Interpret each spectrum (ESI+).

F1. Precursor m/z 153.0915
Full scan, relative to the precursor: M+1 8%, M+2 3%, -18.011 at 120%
103.055 [28%] C8H7+ loss of CH6O2, 107.085 [29%] C8H11+ loss of CH2O2, 111.047 [28%], 119.049 [32%] C8H7O+ loss of CH6O, 123.046 [29%], 125.061 [71%] C7H9O2+ loss of C2H4, 135.848 [51%], 153.092 [100%] precursor
Assignment: Best ion formula, uncertain: C9H13O2+. Confidence 0.79. RT 3.6 min. Energy setting: 15.
Ranked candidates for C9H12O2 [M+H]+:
  ethyl 4-cyclopropylbut-3-ynoate, CCOC(=O)CC#CC1CC1, p=5%
  3-methoxy-2-prop-2-enylcyclopent-2-en-1-one, C=CCC1=C(OC)CCC1=O, p=4%
  3-(1-propylcyclopropyl)prop-2-ynoic acid, CCCC1(C#CC(=O)O)CC1, p=3%
  something else, p=88%

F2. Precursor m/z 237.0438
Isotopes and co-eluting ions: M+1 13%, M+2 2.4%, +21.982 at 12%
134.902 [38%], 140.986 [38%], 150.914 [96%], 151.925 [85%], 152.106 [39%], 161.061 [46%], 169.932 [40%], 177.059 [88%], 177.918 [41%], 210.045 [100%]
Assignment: Unknown. RT 3.6 min. Energy setting: 15.

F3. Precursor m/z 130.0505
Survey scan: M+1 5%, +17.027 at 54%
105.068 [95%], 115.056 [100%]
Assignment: Best ion formula, uncertain: C5H8NO3+. A better scan would help confirm this. Much of the strong signal is not assigned to this ion. RT 3.7 min. Energy setting: 15.

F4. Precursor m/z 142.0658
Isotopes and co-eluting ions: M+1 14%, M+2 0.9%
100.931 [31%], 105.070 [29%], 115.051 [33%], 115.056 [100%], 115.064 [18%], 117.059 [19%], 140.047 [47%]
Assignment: The ion is C10H8N+. A better scan would help confirm this. Much of the strong signal is not assigned to this ion. RT 3.7 min. Energy setting: 15.

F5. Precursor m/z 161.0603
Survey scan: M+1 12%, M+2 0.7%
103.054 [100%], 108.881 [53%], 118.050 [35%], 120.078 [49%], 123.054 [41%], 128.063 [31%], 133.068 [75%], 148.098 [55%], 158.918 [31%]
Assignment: The ion is C10H9O2+. A better scan would help confirm this. Much of the strong signal is not assigned to this ion. RT 4.3 min. Energy setting: 15.

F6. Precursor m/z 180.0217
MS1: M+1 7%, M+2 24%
100.935 [13%], 108.912 [10%], 120.955 [9%], 121.087 [8%], 126.034 [80%], 127.045 [17%], 162.012 [100%] C9H5ClN+ loss of H2O, 164.006 [20%], 164.981 [22%], 165.069 [11%]
Assignment: [M+H]+ of C9H6ClNO; best candidate, uncertain: 5-chloro-8-hydroxyquinoline, Oc1ccc(Cl)c2cccnc12. A better scan would help confirm this. Confidence 0.53. RT 4.4 min. Energy setting: 15.
Ranked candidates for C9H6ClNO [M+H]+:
  5-chloro-8-hydroxyquinoline, Oc1ccc(Cl)c2cccnc12, p=53%
  4-chloro-2-oxidoisoquinolin-2-ium, [O-][n+]1cc(Cl)c2ccccc2c1, p=6%
  7-Chloroquinolin-4-ol, O=c1cc[nH]c2cc(Cl)ccc12, p=4%
  something else, p=37%

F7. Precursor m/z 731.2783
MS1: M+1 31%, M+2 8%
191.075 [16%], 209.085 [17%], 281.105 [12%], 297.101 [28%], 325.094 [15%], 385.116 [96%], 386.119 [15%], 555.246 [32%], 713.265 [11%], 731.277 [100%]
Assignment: Neutral losses: H2O to 713.265, C6H8O6 to 555.246. RT 4.5 min. Energy setting: 15.

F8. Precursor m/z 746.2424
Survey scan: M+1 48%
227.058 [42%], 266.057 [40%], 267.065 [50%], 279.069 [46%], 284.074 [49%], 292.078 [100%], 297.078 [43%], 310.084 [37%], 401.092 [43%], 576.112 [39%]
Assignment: Tentative formulas, best first: C39H40NO14+ (score 0.12, explains 91%). RT 4.6 min. Energy setting: 15.

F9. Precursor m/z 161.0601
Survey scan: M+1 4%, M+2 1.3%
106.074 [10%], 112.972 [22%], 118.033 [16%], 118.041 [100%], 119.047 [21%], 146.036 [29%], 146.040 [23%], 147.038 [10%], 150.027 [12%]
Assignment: Tentative formulas, best first: C10H9O2+ (score 0.68, explains 36%). RT 4.7 min. Energy setting: 15.

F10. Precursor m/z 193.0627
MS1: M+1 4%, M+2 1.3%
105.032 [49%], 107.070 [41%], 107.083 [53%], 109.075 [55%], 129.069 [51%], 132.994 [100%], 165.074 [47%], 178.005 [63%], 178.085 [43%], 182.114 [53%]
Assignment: Likely multiply charged ion. This ion alone may not settle the call. Confidence 0.90. RT 4.8 min. Energy setting: 15.

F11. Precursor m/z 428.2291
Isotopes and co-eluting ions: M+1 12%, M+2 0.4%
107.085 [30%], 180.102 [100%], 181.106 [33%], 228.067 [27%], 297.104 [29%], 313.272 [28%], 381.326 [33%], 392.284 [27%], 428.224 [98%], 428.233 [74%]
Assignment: No confident match or formula. RT 5.1 min. Energy setting: 15.

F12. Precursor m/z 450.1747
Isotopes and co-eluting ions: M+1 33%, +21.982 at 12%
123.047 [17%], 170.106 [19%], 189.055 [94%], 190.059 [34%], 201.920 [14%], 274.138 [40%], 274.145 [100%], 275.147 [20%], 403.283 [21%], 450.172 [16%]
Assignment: Best ion formula, uncertain: C22H28NO9+. A better scan would help confirm this. RT 5.3 min. Energy setting: 15.

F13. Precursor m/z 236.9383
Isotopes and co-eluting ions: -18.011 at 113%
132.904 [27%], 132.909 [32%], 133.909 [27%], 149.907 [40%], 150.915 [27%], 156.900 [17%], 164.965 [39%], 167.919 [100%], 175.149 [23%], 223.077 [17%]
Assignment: Likely inorganic or metal-containing ion. A better scan would help confirm this. Confidence 0.78. RT 5.3 min. Energy setting: 15.

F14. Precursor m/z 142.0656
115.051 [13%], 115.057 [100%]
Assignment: The ion is C10H8N+. A better scan would help confirm this. Much of the strong signal is not assigned to this ion. The spectrum may be mixed. RT 5.6 min. Energy setting: 15.

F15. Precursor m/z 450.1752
161.058 [8%], 189.055 [48%] C11H9O3+, 274.144 [100%] C16H20NO3+, 275.126 [31%] C16H19O4+, 276.128 [9%], 277.178 [13%] C17H25O3+, 278.179 [22%], 354.660 [8%], 410.812 [12%], 450.179 [16%] precursor
Assignment: Best ion formula, uncertain: C22H28NO9+. Confidence 0.57. RT 6.0 min. Energy setting: 15.

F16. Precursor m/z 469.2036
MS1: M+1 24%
217.168 [3%], 293.172 [100%] C15H26NaO4+, 294.171 [5%], 294.177 [12%]
Assignment: Best ion formula, uncertain: C21H34NaO10+. Confidence 0.67. RT 6.0 min. Energy setting: 15.

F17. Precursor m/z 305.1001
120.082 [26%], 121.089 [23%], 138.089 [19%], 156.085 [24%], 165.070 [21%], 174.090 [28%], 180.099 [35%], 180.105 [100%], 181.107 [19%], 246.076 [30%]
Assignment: Small ions: 120.082 C8H10N+. Commonly read as 120.082 (phenylalanine immonium), though other structures fit. RT 6.0 min. Energy setting: 15.

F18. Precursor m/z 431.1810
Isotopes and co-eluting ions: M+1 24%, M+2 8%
132.084 [12%], 146.096 [13%] C10H12N+, 175.144 [11%] C8H19N2O2+, 232.094 [12%], 246.078 [51%] C13H12NO4+, 257.177 [13%], 270.798 [14%], 306.097 [100%] C15H16NO6+, 307.099 [17%], 406.986 [13%]
Assignment: Best ion formula, uncertain: C22H27N2O7+. A better scan would help confirm this. Confidence 0.76. RT 6.1 min. Energy setting: 15.

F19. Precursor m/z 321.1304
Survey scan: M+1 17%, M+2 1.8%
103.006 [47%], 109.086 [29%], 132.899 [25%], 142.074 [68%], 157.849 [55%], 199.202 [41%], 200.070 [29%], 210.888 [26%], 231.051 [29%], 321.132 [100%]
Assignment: Best ion formula, uncertain: C15H22NaO6+. This ion alone may not settle the call. Much of the strong signal is not assigned to this ion. RT 6.1 min. Energy setting: 15.

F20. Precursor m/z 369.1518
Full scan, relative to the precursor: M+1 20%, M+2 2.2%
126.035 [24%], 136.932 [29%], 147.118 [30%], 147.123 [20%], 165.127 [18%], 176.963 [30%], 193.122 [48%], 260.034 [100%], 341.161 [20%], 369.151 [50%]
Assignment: Neutral losses: C6H8O6 to 193.122. Small ions: 147.118 C11H15+. RT 6.1 min. Energy setting: 15.

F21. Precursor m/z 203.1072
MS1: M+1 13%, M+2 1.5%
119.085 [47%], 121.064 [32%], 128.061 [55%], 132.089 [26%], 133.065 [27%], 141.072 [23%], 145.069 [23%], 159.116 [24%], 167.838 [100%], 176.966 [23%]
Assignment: Best ion formula, uncertain: C13H15O2+. Much of the strong signal is not assigned to this ion. RT 6.1 min. Energy setting: 15.

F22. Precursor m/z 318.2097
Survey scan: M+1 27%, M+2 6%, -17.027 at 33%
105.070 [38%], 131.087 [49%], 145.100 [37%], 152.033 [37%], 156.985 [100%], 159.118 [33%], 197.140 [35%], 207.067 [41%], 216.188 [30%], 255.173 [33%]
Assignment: Small ions: 159.118 C12H15+, 131.087 C10H11+, 105.070 C8H9+. RT 6.4 min. Energy setting: 15.

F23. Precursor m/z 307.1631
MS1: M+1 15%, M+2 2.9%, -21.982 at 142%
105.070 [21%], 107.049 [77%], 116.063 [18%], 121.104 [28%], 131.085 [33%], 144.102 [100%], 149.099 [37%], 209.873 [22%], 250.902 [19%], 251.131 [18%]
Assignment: Small ions: 105.070 C8H9+. RT 6.5 min. Energy setting: 15.

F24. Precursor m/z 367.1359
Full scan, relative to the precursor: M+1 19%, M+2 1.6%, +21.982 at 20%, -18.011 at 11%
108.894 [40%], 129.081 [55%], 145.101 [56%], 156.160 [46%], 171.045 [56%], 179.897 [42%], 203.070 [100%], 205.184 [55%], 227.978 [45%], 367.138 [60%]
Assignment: Small ions: 145.101 C11H13+. RT 6.5 min. Energy setting: 15.

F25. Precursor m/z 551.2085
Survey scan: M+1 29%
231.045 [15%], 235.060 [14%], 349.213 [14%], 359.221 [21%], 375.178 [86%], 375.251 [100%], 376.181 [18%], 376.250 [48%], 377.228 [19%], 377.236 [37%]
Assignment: Neutral losses: C6H8O6 to 375.178. RT 6.6 min. Energy setting: 15.

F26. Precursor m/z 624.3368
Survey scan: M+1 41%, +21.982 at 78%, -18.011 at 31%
145.102 [28%] C11H13+, 309.259 [91%] C23H33+, 310.259 [31%], 337.253 [23%] C24H33O+, 355.262 [69%] C24H35O2+, 373.274 [28%] C24H37O3+, 412.283 [33%] C26H38NO3+, 430.296 [39%] C26H40NO4+, 448.304 [100%] C26H42NO5+, 449.306 [34%]
Assignment: Likely formula C32H49NO11 ([M+H]+, ion C32H50NO11+). Confidence 0.89. RT 6.7 min. Energy setting: 15.

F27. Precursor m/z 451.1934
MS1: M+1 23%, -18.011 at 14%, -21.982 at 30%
119.088 [9%], 217.035 [17%] C8H9O7+, 258.161 [12%], 259.164 [9%], 275.163 [98%], 276.166 [15%], 277.159 [16%], 277.179 [100%], 278.180 [10%], 381.324 [10%]
Assignment: Best ion formula, uncertain: C21H32NaO9+. Confidence 0.57. RT 6.8 min. Energy setting: 15.

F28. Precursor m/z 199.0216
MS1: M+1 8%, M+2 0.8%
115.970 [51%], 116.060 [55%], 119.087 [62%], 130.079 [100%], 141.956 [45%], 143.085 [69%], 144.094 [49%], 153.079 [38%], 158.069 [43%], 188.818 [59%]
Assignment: No confident match or formula. RT 6.9 min. Energy setting: 15.

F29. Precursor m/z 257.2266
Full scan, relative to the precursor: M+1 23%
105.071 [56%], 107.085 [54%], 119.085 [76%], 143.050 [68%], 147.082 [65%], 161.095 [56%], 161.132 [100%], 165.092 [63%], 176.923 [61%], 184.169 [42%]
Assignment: Best ion formula, uncertain: C19H29+. Much of the strong signal is not assigned to this ion. RT 7.0 min. Energy setting: 15.

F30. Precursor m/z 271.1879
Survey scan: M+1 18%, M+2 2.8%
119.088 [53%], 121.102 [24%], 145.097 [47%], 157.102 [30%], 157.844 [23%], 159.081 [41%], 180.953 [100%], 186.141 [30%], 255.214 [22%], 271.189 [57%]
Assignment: Unknown. RT 7.5 min. Energy setting: 15.

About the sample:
Instrument: Waters SYNAPT G2-S
